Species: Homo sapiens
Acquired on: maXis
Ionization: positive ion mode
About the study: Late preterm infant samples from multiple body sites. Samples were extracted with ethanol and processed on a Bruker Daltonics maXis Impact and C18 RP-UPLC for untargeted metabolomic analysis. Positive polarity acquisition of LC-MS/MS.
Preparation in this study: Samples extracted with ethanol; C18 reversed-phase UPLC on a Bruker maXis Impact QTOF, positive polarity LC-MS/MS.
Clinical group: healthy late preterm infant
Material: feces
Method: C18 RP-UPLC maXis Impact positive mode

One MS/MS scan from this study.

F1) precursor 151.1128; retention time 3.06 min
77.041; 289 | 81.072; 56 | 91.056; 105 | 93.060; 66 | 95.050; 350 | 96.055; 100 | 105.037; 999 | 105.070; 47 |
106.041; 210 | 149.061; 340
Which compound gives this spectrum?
Likely formula C10H14O ([M+H]+, ion C10H15O+). Some main peaks are unassigned, so the spectrum may be mixed.
